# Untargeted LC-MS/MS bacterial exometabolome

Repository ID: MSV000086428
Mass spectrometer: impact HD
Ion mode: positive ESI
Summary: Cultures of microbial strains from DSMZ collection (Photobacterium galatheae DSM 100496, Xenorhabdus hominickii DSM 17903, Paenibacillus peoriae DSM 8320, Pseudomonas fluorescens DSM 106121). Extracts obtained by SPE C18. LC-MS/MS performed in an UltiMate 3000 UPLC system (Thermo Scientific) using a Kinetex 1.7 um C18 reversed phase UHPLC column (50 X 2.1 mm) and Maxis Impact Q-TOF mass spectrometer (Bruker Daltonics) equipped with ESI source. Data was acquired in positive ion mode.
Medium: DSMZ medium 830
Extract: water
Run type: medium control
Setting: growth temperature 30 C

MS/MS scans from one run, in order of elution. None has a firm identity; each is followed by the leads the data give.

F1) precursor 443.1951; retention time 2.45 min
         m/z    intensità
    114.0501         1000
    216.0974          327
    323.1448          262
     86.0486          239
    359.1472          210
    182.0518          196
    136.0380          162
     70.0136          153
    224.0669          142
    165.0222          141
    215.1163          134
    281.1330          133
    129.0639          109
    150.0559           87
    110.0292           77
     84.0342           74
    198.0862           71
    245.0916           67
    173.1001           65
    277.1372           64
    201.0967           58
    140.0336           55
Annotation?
Not annotated.

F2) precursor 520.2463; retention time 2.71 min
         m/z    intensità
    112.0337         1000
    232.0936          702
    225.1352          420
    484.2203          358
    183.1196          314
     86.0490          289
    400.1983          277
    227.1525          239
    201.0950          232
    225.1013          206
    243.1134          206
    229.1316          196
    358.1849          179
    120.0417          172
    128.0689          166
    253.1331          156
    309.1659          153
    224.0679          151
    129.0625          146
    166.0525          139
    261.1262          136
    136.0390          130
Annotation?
Neutral losses: 2 H2O to 484.2203.

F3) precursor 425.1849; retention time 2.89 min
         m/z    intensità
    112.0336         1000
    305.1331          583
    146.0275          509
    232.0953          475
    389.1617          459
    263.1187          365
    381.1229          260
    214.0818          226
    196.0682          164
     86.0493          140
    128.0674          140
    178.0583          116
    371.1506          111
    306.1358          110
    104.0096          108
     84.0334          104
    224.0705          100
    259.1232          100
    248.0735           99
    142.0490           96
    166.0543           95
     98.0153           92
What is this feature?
Neutral losses: 2 H2O to 389.1617, 3 H2O to 371.1506.

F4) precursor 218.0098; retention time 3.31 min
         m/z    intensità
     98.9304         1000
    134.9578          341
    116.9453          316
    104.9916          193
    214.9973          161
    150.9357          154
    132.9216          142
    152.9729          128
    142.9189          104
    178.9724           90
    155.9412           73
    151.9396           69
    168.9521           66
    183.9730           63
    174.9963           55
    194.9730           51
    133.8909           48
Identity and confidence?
Likely inorganic or metal-containing ion.

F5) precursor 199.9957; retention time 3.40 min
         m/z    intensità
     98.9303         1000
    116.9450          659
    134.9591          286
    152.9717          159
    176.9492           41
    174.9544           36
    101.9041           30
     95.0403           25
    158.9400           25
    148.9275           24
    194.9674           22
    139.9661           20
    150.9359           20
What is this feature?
Likely inorganic or metal-containing ion.

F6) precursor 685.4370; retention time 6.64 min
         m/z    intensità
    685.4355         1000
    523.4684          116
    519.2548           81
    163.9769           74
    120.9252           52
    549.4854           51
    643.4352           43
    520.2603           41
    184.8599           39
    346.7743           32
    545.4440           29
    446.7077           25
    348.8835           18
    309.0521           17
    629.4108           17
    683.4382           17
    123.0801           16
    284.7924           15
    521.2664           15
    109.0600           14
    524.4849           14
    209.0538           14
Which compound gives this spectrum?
Ion formula C42H63NaO4P+; adduct and structure open. Another ion of the same compound would help confirm this.

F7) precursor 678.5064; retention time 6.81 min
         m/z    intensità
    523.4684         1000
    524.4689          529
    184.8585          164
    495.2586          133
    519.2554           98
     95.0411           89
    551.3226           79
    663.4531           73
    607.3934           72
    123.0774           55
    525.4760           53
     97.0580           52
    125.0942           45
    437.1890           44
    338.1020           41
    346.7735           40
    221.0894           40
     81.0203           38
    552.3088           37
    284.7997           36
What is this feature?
Ion C36H73NO8P+, likely [M+H]+ of C36H72NO8P; structure open. Class: Glycerophospholipids.
Fragment ions: m/z 524.4689 C32H62NO4+
Candidates for C36H72NO8P [M+H]+, with the chance of each: 0.17 CCCCCCCCCCCCCCCC(=O)OCC(COP(=O)(O)OCCNC)OC(=O)CCCCCCCCCCCCC; 0.10 CCCCCCCCCCCCCCCC(=O)OC(COC(=O)CCCCCCCCCCCCC)COP(=O)(O)OCCNC; 0.09 CCCCCCCCCCCCCCC(=O)OCC(COP(=O)(O)OCCNC)OC(=O)CCCCCCCCCCCCCC; 0.64 not listed

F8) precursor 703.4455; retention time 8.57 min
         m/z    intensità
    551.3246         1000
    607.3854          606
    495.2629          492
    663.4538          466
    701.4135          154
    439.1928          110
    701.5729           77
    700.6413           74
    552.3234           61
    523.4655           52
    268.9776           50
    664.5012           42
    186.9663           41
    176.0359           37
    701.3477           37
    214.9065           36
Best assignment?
Tentative composition C42H65NaO5P+.
Fragment ions: m/z 607.3854 C36H57NaO4P+ loss of C6H8O

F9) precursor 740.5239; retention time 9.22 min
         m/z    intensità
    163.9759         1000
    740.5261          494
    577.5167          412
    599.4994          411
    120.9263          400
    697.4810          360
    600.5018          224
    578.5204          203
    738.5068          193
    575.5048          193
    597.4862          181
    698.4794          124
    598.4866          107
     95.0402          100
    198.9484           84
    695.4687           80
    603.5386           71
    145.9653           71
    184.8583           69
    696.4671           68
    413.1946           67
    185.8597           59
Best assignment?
Tentative composition C39H76NNaO8P+. Class: Glycerophospholipids.
Fragment ions: m/z 598.4866 C38H64NO4+; m/z 599.4994 C37H68NaO4+; m/z 600.5018 C38H66NO4+; m/z 697.4810 C37H71NaO8P+ loss of C2H5N; m/z 740.5261 precursor

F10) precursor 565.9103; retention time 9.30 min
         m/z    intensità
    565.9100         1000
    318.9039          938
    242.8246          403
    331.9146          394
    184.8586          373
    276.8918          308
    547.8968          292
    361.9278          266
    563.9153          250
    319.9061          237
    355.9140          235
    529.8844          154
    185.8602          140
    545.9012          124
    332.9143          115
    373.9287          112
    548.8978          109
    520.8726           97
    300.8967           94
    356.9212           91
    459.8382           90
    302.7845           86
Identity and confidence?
Likely inorganic or metal-containing ion.

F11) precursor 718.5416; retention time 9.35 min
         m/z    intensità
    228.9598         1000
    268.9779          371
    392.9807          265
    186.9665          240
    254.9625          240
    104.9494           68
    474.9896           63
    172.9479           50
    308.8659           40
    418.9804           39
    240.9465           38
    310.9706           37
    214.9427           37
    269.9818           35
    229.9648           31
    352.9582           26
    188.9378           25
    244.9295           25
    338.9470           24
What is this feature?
Ion formula C39H77NO8P+; adduct and structure open. This scan alone may not settle the call. Some main peaks are unassigned, so the spectrum may be mixed.

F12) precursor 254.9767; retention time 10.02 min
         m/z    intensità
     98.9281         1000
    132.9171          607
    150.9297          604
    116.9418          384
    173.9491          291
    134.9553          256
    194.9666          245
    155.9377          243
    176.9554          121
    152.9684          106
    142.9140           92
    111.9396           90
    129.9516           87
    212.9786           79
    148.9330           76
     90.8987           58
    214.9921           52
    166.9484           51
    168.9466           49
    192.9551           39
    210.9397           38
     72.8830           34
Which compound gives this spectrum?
Likely inorganic or metal-containing ion.
